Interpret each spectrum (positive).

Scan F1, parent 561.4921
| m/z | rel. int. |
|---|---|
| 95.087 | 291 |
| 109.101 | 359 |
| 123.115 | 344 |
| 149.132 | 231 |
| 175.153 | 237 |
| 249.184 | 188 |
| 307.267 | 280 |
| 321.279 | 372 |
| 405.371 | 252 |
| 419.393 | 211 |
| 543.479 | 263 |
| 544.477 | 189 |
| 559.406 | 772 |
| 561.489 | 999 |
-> Tentative composition C36H65O4+. A better scan would help confirm this. tR 12.0 min.

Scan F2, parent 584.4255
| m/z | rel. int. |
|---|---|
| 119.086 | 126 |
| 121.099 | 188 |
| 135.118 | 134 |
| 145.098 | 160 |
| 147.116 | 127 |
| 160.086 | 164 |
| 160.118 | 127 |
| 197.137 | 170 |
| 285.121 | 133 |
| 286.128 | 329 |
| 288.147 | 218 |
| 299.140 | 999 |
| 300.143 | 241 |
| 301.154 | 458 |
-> Small ions: 119.086 C9H11+. tR 13.4 min.

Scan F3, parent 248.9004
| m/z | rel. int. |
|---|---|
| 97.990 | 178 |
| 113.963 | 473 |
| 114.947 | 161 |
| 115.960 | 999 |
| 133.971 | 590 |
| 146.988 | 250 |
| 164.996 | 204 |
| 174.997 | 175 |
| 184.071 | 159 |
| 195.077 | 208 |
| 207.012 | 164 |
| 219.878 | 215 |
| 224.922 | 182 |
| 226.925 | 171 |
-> Reads as inorganic or metal-containing ion. A better scan would help confirm this. Estimated probability 0.77. tR 16.9 min.

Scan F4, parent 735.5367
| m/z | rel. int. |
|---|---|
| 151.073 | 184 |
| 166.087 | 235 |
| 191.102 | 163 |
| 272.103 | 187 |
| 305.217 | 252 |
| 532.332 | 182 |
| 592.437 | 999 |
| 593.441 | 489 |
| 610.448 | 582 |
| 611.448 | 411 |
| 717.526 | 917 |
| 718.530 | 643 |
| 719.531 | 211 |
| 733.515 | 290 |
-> Neutral losses: H2O to 717.526. tR 13.1 min.

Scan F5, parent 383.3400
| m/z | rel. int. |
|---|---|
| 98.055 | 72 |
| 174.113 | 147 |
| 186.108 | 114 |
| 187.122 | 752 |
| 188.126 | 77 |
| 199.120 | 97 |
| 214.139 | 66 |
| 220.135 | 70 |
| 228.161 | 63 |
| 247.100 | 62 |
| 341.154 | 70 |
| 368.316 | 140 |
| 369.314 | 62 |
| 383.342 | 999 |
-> Tentative composition C26H43N2+. A better scan would help confirm this. Estimated probability 0.80. tR 15.1 min.
Peaks: 383.342: precursor; 187.122: C12H15N2+

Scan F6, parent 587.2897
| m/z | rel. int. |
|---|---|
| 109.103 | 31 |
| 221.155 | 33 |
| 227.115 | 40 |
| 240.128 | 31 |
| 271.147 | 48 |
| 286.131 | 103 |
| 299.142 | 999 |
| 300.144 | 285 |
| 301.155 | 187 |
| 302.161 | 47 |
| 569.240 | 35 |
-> Tentative composition C33H39N4O6+. Estimated probability 0.73. tR 13.2 min.
Structure candidates for C33H38N4O6 [M+H]+, most likely first: C=CC1=C(C)C(=O)NC1=Cc1[nH]c(Cc2[nH]c(CC3=NC(=O)C(CC)=C3C)c(C)c2CCC(=O)O)c(CCC(=O)O)c1C 42%; other 58%
Peaks: 301.155: C17H21N2O3+; 299.142: C22H19O+; 271.147: C21H19+

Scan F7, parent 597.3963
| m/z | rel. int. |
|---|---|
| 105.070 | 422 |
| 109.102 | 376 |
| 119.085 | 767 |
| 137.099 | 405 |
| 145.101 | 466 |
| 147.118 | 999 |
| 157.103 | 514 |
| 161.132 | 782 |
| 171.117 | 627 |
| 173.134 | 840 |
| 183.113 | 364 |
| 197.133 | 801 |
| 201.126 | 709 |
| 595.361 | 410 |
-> Tentative composition C40H53O4+. Estimated probability 0.76. tR 12.9 min.
Peaks: 201.126: C14H17O+; 197.133: C15H17+; 171.117: C13H15+; 161.132: C12H17+; 145.101: C11H13+; 119.085: C9H11+; 109.102: C8H13+; 105.070: C8H9+

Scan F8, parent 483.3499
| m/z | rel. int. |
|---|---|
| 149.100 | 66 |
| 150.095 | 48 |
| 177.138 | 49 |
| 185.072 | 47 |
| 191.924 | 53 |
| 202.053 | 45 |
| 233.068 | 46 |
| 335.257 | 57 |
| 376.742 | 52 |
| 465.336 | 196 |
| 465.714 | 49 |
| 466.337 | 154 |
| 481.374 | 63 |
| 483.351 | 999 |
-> Neutral losses: H2O to 465.336. tR 12.1 min.

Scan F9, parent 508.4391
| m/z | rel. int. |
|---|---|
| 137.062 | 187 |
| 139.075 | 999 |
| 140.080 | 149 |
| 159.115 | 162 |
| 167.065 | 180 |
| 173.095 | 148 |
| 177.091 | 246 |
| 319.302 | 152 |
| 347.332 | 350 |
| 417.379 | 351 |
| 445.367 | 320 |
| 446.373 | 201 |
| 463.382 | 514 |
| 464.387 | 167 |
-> Tentative composition C31H58NO4+. A better scan would help confirm this. Estimated probability 0.74. tR 13.7 min.
Peaks: 445.367: C29H49O3+ (C2H9NO lost); 347.332: C24H43O+; 177.091: C11H13O2+; 173.095: C12H13O+; 159.115: C12H15+; 139.075: C8H11O2+

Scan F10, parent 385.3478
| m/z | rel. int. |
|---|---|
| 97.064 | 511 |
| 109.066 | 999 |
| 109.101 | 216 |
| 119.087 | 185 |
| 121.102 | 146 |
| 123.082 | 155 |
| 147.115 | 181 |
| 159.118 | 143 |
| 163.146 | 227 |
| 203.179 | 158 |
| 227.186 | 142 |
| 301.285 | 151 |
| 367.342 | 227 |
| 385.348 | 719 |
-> The ion is C27H45O+. tR 14.7 min.

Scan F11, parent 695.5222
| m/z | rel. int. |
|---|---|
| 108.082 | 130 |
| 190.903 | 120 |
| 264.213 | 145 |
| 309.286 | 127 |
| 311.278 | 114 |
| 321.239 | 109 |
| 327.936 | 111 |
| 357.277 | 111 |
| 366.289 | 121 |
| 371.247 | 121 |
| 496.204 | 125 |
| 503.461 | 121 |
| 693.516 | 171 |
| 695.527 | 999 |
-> The ion is C42H72NaO6+. Another ion of the same compound would help confirm this. tR 13.9 min.

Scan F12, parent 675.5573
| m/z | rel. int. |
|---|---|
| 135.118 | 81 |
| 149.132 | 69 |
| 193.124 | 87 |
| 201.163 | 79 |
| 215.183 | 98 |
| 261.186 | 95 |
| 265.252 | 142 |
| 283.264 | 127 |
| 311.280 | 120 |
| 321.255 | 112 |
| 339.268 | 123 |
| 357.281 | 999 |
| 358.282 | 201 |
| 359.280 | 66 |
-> C42H75O6+; most likely C42H74O6 as [M+H]+. No structure assigned. Likely class: Steroids and steroid derivatives. Estimated probability 0.85. tR 14.2 min.
Structure candidates for C42H74O6 [M+H]+, most likely first: CCCCCCC(O)CCCCCCCCCCC(=O)OC1CCC2(C)C(CCC3C2CC(O)C2(C)C(C(C)CCC(=O)O)CCC32)C1 (in silico) 8%; CCCCCCC(O)CCCCCCCCCCC(=O)OC1CCC2(C)C(C1)CC(O)C1C2CCC2(C)C(C(C)CCC(=O)O)CCC12 (in silico) 6%; other 86%
Peaks: 359.280: C20H39O5+; 357.281: C24H37O2+; 339.268: C24H35O+; 321.255: C24H33+; 283.264: C18H35O2+; 265.252: C18H33O+; 261.186: C17H25O2+; 201.163: C15H21+; 149.132: C11H17+

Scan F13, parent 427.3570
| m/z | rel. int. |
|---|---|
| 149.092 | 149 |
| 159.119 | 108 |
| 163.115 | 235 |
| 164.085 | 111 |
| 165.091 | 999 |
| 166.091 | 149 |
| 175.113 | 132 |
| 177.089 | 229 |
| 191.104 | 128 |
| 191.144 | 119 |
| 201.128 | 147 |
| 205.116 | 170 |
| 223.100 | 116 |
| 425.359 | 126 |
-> The ion is C29H47O2+. tR 14.4 min.

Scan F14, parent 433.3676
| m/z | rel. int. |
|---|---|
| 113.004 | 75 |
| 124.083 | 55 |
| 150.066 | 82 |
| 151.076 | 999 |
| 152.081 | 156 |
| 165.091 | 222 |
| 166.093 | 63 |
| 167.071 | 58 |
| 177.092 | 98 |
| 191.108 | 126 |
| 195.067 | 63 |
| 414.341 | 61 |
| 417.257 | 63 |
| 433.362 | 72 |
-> Tentative composition C28H49O3+. A better scan would help confirm this. tR 12.9 min.

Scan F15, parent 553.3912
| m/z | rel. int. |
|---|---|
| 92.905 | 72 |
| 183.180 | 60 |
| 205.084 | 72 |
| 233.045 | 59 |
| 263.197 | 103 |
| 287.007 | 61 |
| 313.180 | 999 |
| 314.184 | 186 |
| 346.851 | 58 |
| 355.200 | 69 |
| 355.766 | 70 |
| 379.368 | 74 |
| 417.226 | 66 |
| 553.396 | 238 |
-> Tentative composition C30H58NaO5S+. A better scan would help confirm this. Estimated probability 0.68. tR 14.4 min.
Structure candidates for C30H58O5S [M+Na]+, most likely first: Didodecyl 3,3'-sulphinylbispropionate, CCCCCCCCCCCCOC(=O)CC[S+]([O-])CCC(=O)OCCCCCCCCCCCC 24%; other 76%
Peaks: 263.197: C15H28NaO2+

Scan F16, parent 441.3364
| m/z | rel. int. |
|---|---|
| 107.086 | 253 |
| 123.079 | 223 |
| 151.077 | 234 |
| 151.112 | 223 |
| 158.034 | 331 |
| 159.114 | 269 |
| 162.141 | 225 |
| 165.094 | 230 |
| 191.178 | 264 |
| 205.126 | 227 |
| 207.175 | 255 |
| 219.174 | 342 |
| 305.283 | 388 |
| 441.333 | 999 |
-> Tentative composition C29H45O3+. Much of the strong signal is not assigned to this ion. tR 12.4 min.

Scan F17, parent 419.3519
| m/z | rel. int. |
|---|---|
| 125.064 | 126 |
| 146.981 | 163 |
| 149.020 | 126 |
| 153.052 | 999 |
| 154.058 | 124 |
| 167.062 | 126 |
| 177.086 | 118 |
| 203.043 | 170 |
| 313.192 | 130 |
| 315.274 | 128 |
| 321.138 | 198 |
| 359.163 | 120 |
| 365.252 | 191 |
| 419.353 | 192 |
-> Tentative composition C27H47O3+. A better scan would help confirm this. Much of the strong signal is not assigned to this ion. tR 14.3 min.

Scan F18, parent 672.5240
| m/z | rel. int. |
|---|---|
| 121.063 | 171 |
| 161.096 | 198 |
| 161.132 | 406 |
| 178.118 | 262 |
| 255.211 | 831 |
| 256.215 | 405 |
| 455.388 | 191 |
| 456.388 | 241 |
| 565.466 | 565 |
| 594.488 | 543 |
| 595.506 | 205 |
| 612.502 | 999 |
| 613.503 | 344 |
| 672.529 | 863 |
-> Neutral losses: C2H4O2 to 612.502. Small ions: 161.132 C12H17+. tR 12.5 min.

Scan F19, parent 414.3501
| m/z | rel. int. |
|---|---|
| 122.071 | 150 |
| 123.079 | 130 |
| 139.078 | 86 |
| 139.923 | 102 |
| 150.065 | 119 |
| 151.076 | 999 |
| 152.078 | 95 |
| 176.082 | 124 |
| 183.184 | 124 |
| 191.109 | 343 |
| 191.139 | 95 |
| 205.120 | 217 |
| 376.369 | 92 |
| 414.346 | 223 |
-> Unknown. tR 14.2 min.

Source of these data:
The study covers: Homo sapiens, Rattus norvegicus
MS platform: maXis
Preparation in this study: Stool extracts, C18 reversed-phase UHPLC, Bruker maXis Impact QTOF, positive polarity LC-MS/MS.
Material: stool
Method: C18 RP-UHPLC, positive mode, Bruker maXis Impact
Title: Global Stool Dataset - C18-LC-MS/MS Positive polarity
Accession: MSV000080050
